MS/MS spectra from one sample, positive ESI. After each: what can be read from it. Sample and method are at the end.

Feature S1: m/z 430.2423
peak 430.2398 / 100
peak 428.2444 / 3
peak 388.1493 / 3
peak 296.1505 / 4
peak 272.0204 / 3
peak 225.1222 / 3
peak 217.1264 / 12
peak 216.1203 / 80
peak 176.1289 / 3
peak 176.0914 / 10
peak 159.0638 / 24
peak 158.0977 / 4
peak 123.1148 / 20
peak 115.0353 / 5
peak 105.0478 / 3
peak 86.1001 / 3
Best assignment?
The ion is C21H36NO8+. This scan alone may not settle the call. Retention time: 184 s.

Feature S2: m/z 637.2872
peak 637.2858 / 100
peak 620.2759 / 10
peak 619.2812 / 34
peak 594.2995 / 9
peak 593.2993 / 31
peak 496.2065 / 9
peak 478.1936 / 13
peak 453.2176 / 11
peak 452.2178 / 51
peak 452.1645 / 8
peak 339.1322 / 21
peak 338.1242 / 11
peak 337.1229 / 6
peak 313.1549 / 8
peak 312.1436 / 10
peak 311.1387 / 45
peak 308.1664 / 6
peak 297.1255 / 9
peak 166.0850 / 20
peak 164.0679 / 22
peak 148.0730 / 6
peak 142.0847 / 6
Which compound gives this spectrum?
Losses from the precursor: CO2 to 593.2993. Peaks explained: 619.2812 C33H39N4O8+, 593.2993 C32H41N4O7+, 452.1645 C20H26N3O9+, 338.1242 C16H20NO7+, 311.1387 C18H19N2O3+, 166.0850 C9H12NO2+. Likely formula C33H40N4O9 ([M+H]+, ion C33H41N4O9+). Retention time: 189 s.
Chance of each structure for C33H40N4O9 [M+H]+: 0.06 CC1=C(CCC(=O)O)C(=Cc2[nH]c(CC3NC(=O)C(C(O)CO)=C3C)c(C)c2CCC(=O)O)N=C1C=C1NC(=O)C(C)=C1CCO (in silico) | 0.04 Cc1c(C=O)[nH]c(Cc2[nH]c3c(c2C)C(=O)C(C(=O)O)C3c2[nH]c(CC3NC(=O)C(CO)C3C)c(C)c2CCC(=O)O)c1CCO (in silico) | 0.90 other

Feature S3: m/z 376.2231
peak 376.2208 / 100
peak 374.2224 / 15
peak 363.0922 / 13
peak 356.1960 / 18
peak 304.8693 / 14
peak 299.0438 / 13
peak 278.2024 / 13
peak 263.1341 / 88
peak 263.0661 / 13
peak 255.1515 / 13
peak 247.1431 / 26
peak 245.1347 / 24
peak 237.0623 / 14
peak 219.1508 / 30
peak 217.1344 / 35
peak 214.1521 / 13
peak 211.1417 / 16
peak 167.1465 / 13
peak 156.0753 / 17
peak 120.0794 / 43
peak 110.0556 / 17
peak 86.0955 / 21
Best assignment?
Ion formula probably C20H30N3O4+. This scan alone may not settle the call. Retention time: 188 s.

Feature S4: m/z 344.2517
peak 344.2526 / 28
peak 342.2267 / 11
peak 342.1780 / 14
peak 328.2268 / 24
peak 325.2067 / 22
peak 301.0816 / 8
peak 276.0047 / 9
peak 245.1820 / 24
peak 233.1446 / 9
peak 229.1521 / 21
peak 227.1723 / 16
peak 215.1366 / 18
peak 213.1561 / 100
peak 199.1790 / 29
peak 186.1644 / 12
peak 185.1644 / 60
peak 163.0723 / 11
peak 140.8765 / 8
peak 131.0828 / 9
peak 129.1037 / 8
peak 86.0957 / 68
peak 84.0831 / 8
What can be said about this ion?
Ion formula probably C17H34N3O4+. This scan alone may not settle the call. Retention time: 167 s.

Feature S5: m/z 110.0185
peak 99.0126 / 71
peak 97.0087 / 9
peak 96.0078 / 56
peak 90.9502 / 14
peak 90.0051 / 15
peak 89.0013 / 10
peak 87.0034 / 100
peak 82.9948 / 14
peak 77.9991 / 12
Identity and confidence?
Likely magnesium adduct ion: MgC2H7O2Na+. Retention time: 179 s.

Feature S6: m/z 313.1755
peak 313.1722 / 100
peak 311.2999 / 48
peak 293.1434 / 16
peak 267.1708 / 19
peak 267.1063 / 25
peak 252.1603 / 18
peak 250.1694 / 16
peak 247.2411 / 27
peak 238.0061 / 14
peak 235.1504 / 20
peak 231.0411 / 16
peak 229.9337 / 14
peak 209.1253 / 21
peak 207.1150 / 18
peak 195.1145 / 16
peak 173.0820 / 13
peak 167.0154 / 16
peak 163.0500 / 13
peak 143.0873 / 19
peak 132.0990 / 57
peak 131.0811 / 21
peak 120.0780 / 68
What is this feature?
Losses from the precursor: CH2O2 to 267.1708. Formula: undetermined. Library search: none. Retention time: 172 s.

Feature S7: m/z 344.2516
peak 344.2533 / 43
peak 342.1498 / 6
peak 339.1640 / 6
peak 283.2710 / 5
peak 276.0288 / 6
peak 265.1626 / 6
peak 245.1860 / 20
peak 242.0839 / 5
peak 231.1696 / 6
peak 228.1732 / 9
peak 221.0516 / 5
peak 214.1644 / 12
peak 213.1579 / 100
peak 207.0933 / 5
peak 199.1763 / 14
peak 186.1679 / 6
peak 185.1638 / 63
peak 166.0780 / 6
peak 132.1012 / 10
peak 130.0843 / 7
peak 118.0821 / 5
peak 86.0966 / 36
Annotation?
Peaks explained: 245.1860 C12H25N2O3+, 213.1579 C11H21N2O2+, 185.1638 C10H21N2O+, 86.0966 C5H12N+. [M+H]+ of C17H33N3O4; a weak lead is Ile-Val-Leu, CCC(C)C(N)C(=O)NC(C(=O)NC(CC(C)C)C(=O)O)C(C)C or something close to it. Retention time: 173 s.

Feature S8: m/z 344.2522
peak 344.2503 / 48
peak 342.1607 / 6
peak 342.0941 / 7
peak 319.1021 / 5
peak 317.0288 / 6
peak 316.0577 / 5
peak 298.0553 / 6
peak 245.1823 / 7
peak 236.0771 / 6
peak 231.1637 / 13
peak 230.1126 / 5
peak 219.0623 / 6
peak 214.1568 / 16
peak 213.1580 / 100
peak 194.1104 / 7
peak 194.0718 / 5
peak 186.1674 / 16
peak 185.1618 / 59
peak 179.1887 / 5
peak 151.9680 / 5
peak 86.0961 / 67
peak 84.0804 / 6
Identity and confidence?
Likely formula C17H33N3O4 ([M+H]+, ion C17H34N3O4+). This scan alone may not settle the call. Retention time: 171 s.
Chance of each structure for C17H33N3O4 [M+H]+: 0.25 Val-Ile-Ile, CCC(C)C(NC(=O)C(NC(=O)C(N)C(C)C)C(C)CC)C(=O)O | 0.05 Val-Ile-Leu, CCC(C)C(NC(=O)C(N)C(C)C)C(=O)NC(CC(C)C)C(=O)O | 0.03 Ile-Val-Ile, CCC(C)C(N)C(=O)NC(C(=O)NC(C(=O)O)C(C)CC)C(C)C | 0.03 Ile-Val-Leu, CCC(C)C(N)C(=O)NC(C(=O)NC(CC(C)C)C(=O)O)C(C)C | 0.03 Leu-Val-Ile, CCC(C)C(NC(=O)C(NC(=O)C(N)CC(C)C)C(C)C)C(=O)O | 0.61 other

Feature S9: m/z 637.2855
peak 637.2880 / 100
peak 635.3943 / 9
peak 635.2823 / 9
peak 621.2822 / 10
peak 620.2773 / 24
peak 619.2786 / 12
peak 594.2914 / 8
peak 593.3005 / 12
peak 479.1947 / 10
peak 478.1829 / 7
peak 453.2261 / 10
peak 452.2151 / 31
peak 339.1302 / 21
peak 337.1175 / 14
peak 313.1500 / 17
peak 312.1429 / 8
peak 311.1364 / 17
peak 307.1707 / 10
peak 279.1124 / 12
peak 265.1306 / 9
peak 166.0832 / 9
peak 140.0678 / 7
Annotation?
Losses from the precursor: H2O to 619.2786. Likely formula C33H40N4O9 ([M+H]+, ion C33H41N4O9+). This scan alone may not settle the call. Retention time: 190 s.

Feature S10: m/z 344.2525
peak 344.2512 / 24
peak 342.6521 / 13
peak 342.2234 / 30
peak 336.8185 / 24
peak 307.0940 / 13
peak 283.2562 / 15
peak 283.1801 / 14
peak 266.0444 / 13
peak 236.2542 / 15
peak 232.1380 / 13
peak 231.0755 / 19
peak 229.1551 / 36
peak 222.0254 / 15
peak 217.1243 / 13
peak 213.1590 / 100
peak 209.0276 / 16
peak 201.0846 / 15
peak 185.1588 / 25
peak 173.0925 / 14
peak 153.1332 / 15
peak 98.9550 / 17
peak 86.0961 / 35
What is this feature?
Ion formula probably C17H34N3O4+. This scan alone may not settle the call. Retention time: 169 s.

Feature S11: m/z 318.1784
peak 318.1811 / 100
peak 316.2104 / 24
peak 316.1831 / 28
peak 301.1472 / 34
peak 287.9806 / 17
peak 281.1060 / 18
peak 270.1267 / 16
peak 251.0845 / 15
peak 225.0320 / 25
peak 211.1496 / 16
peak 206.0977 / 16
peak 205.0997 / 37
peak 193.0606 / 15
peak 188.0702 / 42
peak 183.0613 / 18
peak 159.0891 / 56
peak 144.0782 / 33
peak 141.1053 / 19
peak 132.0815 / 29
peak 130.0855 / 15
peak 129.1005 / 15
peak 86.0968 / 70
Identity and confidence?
Main product ions: 211.1496 C16H19+, 206.0977 C15H12N+, 205.0997 C16H13+, 188.0702 C11H10NO2+, 132.0815 C9H10N+, 86.0968 C5H12N+. [M+H]+ of C17H23N3O3; a weak lead is Leu-Trp, CC(C)CC(N)C(=O)NC(Cc1c[nH]c2ccccc12)C(=O)O or something close to it. Retention time: 168 s.
Chance of each structure for C17H23N3O3 [M+H]+: 0.20 H-ile-trp-oh, CCC(C)C(N)C(=O)NC(Cc1c[nH]c2ccccc12)C(=O)O | 0.08 Leu-Trp, CC(C)CC(N)C(=O)NC(Cc1c[nH]c2ccccc12)C(=O)O | 0.04 tryptophylisoleucine, CCC(C)C(NC(=O)C(N)Cc1c[nH]c2ccccc12)C(=O)O | 0.68 other

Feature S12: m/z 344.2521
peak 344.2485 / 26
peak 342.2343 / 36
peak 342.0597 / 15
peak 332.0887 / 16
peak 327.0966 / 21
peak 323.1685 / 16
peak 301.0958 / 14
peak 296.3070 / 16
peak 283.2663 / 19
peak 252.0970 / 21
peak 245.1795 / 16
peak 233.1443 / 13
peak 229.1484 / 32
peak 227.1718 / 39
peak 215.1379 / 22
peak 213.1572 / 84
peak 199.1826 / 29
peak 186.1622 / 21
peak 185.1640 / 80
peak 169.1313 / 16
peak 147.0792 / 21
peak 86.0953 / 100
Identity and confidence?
Likely formula C17H33N3O4 ([M+H]+, ion C17H34N3O4+). This scan alone may not settle the call. Retention time: 168 s.
Chance of each structure for C17H33N3O4 [M+H]+: 0.25 Val-Ile-Ile, CCC(C)C(NC(=O)C(NC(=O)C(N)C(C)C)C(C)CC)C(=O)O | 0.05 Val-Ile-Leu, CCC(C)C(NC(=O)C(N)C(C)C)C(=O)NC(CC(C)C)C(=O)O | 0.03 Ile-Val-Ile, CCC(C)C(N)C(=O)NC(C(=O)NC(C(=O)O)C(C)CC)C(C)C | 0.03 Ile-Val-Leu, CCC(C)C(N)C(=O)NC(C(=O)NC(CC(C)C)C(=O)O)C(C)C | 0.03 Leu-Val-Ile, CCC(C)C(NC(=O)C(NC(=O)C(N)CC(C)C)C(C)C)C(=O)O | 0.61 other

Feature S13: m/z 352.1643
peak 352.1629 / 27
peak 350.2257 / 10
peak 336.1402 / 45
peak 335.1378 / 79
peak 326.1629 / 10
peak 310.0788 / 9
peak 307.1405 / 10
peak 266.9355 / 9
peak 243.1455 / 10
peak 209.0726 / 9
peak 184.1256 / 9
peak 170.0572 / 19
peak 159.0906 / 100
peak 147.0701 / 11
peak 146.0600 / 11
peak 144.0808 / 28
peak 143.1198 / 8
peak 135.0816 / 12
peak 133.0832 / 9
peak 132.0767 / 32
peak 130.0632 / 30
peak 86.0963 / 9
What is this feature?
Losses from the precursor: NH3 to 335.1378, CH3NO to 307.1405. Fragment formulas: 335.1378 C20H19N2O3+, 159.0906 C10H11N2+, 132.0767 C4H10N3O2+, 130.0632 C9H8N+. Likely Trp-Phe, NC(Cc1c[nH]c2ccccc12)C(=O)NC(Cc1ccccc1)C(=O)O or a close isomer (C20H21N3O3, [M+H]+). Retention time: 189 s.
Chance of each structure for C20H21N3O3 [M+H]+: 0.87 Trp-Phe, NC(Cc1c[nH]c2ccccc12)C(=O)NC(Cc1ccccc1)C(=O)O | 0.13 other

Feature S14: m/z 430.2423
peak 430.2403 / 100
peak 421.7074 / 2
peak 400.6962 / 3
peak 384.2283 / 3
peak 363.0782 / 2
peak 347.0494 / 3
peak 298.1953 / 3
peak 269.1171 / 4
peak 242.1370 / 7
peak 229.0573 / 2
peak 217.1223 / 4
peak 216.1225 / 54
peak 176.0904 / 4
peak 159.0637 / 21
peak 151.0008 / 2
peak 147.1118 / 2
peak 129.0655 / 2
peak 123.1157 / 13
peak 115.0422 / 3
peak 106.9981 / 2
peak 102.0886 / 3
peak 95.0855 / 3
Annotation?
Fragment formulas: 242.1370 C12H20NO4+, 217.1223 C14H17O2+, 216.1225 C10H18NO4+, 176.0904 C7H14NO4+, 159.0637 C7H11O4+, 123.1157 C9H15+. Likely COC(=O)CCC(=O)OCCN1C(C)(C)CC(OC(=O)CCC(=O)OC)CC1(C)C (C21H35NO8, [M+H]+). Retention time: 185 s.
Chance of each structure for C21H35NO8 [M+H]+: 0.74 COC(=O)CCC(=O)OCCN1C(C)(C)CC(OC(=O)CCC(=O)OC)CC1(C)C | 0.26 other

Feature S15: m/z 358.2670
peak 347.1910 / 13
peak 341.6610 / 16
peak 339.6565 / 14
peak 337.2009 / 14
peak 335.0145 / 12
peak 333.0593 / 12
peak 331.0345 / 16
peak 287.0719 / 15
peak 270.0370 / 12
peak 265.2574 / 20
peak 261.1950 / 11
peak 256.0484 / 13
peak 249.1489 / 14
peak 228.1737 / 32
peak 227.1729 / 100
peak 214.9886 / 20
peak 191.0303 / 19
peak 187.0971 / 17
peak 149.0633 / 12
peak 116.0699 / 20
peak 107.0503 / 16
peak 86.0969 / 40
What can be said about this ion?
The ion is C18H36N3O4+. This scan alone may not settle the call. Retention time: 184 s.

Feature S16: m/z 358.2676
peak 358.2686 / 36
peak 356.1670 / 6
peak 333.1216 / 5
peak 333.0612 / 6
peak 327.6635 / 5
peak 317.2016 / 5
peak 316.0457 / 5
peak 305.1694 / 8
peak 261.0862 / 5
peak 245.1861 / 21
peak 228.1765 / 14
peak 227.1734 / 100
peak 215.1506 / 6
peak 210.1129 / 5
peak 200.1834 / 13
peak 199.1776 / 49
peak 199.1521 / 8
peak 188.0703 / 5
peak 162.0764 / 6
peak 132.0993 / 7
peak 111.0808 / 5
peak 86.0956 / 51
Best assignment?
The ion is C18H36N3O4+. This scan alone may not settle the call. Retention time: 183 s.
Chance of each structure for C18H35N3O4 [M+H]+: 0.15 Leu-leu-leu, CC(C)CC(N)C(=O)NC(CC(C)C)C(=O)NC(CC(C)C)C(=O)O | 0.09 Ile-Ile-Ile, CCC(C)C(N)C(=O)NC(C(=O)NC(C(=O)O)C(C)CC)C(C)CC | 0.05 Leu-Ile-Ile, CCC(C)C(NC(=O)C(NC(=O)C(N)CC(C)C)C(C)CC)C(=O)O | 0.05 Leu-Leu-Ile, CCC(C)C(NC(=O)C(CC(C)C)NC(=O)C(N)CC(C)C)C(=O)O | 0.04 Leu-Ile-Leu, CCC(C)C(NC(=O)C(N)CC(C)C)C(=O)NC(CC(C)C)C(=O)O | 0.62 other

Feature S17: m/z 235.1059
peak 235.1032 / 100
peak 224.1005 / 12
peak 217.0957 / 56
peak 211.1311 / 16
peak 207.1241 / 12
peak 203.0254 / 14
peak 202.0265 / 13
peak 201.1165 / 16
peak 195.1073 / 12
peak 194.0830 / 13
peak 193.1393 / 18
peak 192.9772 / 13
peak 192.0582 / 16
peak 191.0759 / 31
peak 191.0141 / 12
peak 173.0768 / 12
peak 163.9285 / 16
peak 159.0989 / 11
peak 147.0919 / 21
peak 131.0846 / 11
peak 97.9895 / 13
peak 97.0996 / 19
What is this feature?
Losses from the precursor: H2O to 217.0957, H2S to 201.1165. Small ions: 97.0996 C7H13+. Formula: undetermined. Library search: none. Retention time: 173 s.

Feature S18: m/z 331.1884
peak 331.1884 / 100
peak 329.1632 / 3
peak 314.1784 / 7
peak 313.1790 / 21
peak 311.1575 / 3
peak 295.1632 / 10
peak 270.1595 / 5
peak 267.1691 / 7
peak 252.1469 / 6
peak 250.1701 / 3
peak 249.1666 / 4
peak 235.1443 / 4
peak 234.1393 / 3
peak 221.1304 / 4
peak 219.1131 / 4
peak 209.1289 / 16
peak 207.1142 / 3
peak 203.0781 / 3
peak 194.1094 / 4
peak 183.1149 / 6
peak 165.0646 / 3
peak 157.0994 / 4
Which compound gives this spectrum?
Losses from the precursor: H2O to 313.1790. Ion formula probably C20H27O4+. This scan alone may not settle the call. Retention time: 171 s.

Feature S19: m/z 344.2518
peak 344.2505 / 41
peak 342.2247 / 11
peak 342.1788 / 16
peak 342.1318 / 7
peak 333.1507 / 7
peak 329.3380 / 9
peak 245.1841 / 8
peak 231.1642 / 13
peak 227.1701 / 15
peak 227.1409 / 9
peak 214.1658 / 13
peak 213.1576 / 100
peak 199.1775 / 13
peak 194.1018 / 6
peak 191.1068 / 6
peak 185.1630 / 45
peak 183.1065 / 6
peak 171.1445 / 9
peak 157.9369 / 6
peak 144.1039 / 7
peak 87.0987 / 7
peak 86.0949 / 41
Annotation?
Likely formula C17H33N3O4 ([M+H]+, ion C17H34N3O4+). This scan alone may not settle the call. Retention time: 172 s.
Chance of each structure for C17H33N3O4 [M+H]+: 0.25 Val-Ile-Ile, CCC(C)C(NC(=O)C(NC(=O)C(N)C(C)C)C(C)CC)C(=O)O | 0.05 Val-Ile-Leu, CCC(C)C(NC(=O)C(N)C(C)C)C(=O)NC(CC(C)C)C(=O)O | 0.03 Ile-Val-Ile, CCC(C)C(N)C(=O)NC(C(=O)NC(C(=O)O)C(C)CC)C(C)C | 0.03 Ile-Val-Leu, CCC(C)C(N)C(=O)NC(C(=O)NC(CC(C)C)C(=O)O)C(C)C | 0.03 Leu-Val-Ile, CCC(C)C(NC(=O)C(NC(=O)C(N)CC(C)C)C(C)C)C(=O)O | 0.61 other

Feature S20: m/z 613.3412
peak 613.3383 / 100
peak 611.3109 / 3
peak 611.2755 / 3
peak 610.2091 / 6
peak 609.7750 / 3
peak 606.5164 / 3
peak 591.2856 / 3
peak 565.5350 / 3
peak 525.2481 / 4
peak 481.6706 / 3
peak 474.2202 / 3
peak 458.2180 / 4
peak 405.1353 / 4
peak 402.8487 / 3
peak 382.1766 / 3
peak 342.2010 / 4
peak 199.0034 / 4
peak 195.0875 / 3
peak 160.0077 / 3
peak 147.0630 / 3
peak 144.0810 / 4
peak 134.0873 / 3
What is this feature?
Ion formula probably C26H54NaO14+. This ion alone may not settle the call. Retention time: 185 s.

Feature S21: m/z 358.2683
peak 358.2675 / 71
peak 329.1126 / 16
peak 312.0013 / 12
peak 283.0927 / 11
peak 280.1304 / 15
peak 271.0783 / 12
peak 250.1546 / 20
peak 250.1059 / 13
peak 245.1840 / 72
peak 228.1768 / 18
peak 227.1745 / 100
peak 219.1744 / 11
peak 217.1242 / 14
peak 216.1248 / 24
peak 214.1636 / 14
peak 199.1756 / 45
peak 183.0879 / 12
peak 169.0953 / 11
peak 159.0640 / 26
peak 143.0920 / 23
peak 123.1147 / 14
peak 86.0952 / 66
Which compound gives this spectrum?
The ion is C18H36N3O4+. This scan alone may not settle the call. Retention time: 189 s.
Chance of each structure for C18H35N3O4 [M+H]+: 0.15 Leu-leu-leu, CC(C)CC(N)C(=O)NC(CC(C)C)C(=O)NC(CC(C)C)C(=O)O | 0.09 Ile-Ile-Ile, CCC(C)C(N)C(=O)NC(C(=O)NC(C(=O)O)C(C)CC)C(C)CC | 0.05 Leu-Ile-Ile, CCC(C)C(NC(=O)C(NC(=O)C(N)CC(C)C)C(C)CC)C(=O)O | 0.05 Leu-Leu-Ile, CCC(C)C(NC(=O)C(CC(C)C)NC(=O)C(N)CC(C)C)C(=O)O | 0.04 Leu-Ile-Leu, CCC(C)C(NC(=O)C(N)CC(C)C)C(=O)NC(CC(C)C)C(=O)O | 0.62 other

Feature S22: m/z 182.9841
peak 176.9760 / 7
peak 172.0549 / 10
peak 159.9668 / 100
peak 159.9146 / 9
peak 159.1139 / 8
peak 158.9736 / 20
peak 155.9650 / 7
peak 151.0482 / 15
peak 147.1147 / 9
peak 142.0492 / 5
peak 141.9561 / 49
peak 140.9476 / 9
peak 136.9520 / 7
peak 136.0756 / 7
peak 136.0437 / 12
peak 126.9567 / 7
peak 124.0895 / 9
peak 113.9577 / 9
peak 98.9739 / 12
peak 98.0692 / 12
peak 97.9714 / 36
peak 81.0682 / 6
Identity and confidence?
Likely inorganic or metal-containing ion. This scan alone may not settle the call. Retention time: 167 s.

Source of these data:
Source: Mus musculus
Acquired on: maXis
Preparation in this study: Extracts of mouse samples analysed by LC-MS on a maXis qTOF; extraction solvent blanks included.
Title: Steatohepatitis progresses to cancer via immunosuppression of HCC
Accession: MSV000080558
